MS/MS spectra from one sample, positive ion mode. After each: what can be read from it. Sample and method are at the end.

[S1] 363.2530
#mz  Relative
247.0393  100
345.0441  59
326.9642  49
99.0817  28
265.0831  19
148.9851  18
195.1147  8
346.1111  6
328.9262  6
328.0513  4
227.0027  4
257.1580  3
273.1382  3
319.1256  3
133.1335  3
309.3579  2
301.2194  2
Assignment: Ion formula probably C22H35O4+. This scan alone may not settle the call. Much of the strong signal is not assigned to this ion. tR 3.8 min.

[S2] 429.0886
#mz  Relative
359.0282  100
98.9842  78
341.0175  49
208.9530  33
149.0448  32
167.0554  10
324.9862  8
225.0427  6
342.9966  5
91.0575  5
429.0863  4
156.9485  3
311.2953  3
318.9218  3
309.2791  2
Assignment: Reads as siloxane background ion. tR 3.8 min.

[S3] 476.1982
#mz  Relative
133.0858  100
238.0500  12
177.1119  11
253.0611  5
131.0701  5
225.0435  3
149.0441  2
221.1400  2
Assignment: Reads as siloxane background ion. This scan alone may not settle the call. tR 3.9 min.

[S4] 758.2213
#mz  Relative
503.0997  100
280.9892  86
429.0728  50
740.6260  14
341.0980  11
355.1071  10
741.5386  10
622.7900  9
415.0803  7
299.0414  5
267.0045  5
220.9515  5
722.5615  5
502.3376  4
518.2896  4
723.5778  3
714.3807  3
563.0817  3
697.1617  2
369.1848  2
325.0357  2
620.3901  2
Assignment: Reads as siloxane background ion. This scan alone may not settle the call. tR 4.0 min.

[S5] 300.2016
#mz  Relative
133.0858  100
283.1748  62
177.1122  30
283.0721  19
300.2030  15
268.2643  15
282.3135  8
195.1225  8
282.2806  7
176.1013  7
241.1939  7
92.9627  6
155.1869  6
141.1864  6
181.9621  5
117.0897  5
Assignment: [M+NH4]+ of C12H26O7; best candidate, uncertain: Hexaethylene glycol, OCCOCCOCCOCCOCCOCCO. This scan alone may not settle the call. tR 4.0 min.
Peaks:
300.2030: C12H30NO7+ precursor
283.1748: C12H27O7+ loss of NH3
195.1225: C8H19O5+ loss of C4H11NO2
133.0858: C6H13O3+ loss of C6H17NO4
Chance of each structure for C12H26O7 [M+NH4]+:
57% Hexaethylene glycol, OCCOCCOCCOCCOCCOCCO
43% none of these

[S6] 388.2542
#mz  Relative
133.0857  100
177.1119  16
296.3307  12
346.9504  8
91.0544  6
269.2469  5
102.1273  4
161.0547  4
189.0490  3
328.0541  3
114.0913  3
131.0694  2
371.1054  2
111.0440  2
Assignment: [M+NH4]+ of C16H34O9, probably Octaethylene glycol, OCCOCCOCCOCCOCCOCCOCCOCCO. tR 4.1 min.
Peaks:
177.1119: C8H17O4+ from *CCOCCOCCOCCO
133.0857: C6H13O3+ from *CCOCCOCCO
91.0544: C7H7+
Chance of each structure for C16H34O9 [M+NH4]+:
82% Octaethylene glycol, OCCOCCOCCOCCOCCOCCOCCOCCO
18% none of these

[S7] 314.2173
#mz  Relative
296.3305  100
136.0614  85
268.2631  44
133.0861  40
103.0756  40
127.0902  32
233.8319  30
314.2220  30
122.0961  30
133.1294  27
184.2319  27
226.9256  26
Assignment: Ion formula C13H32NO7+; adduct and structure open. This scan alone may not settle the call. tR 4.1 min.

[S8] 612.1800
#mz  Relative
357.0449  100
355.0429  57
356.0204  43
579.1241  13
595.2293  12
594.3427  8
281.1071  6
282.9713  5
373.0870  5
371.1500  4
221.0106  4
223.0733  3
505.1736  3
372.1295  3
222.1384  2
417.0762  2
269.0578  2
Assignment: Reads as siloxane background ion. This scan alone may not settle the call. tR 4.1 min.

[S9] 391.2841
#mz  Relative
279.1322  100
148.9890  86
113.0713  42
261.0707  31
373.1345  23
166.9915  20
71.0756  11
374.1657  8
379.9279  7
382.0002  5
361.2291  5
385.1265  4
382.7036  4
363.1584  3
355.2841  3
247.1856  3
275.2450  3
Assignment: Ion formula probably C24H39O4+. This scan alone may not settle the call. Much of the strong signal is not assigned to this ion. tR 4.2 min.

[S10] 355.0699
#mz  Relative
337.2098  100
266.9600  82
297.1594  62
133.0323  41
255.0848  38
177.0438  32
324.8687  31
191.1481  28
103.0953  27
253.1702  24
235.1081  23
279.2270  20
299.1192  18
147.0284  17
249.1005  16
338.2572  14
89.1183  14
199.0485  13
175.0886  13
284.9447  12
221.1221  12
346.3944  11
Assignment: Reads as siloxane background ion. This scan alone may not settle the call. tR 4.3 min.

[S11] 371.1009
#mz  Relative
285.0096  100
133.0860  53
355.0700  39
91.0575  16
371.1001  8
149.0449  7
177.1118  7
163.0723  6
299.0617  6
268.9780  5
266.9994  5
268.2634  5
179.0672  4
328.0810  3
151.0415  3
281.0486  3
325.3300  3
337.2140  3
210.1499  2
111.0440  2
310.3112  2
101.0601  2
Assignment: Reads as siloxane background ion. This scan alone may not settle the call. tR 4.3 min.

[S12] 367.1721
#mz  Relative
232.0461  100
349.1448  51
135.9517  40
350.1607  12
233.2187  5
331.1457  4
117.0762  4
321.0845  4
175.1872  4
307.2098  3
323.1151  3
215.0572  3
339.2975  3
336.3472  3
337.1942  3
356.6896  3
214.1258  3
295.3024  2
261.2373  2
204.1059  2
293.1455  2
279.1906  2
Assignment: Ion formula C15H23N6O5+; adduct and structure open. This scan alone may not settle the call. Much of the strong signal is not assigned to this ion. tR 4.3 min.

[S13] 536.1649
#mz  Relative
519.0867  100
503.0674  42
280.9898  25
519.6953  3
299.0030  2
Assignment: Reads as siloxane background ion. This scan alone may not settle the call. tR 4.4 min.

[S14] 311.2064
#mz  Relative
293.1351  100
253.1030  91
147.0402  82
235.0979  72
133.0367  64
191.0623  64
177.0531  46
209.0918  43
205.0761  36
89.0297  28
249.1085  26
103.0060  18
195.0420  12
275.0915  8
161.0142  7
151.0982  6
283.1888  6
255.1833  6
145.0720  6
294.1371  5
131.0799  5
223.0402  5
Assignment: Ion formula probably C14H31O7+. This scan alone may not settle the call. Much of the strong signal is not assigned to this ion. tR 4.4 min.

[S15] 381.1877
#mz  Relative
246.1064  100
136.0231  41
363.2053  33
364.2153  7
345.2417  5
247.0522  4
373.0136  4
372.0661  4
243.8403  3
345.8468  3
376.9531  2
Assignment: C16H25N6O5+; most likely C16H24N6O5 as [M+H]+. No structure assigned. This scan alone may not settle the call. tR 4.5 min.
Peaks:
246.1064: C7H14N6O4+•
136.0231: C3H6NO5+

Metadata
Sample origin: Homo sapiens
Acquired on: LTQ Orbitrap Velos
Preparation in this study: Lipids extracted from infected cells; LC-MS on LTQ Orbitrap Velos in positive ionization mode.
Treatment: icSARS-CoV delta ORF6 mutant infection
Material: cells
Time: 48 h post-infection
Dose: MOI 5
Method: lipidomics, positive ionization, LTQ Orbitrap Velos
Strain: 2B4
Study: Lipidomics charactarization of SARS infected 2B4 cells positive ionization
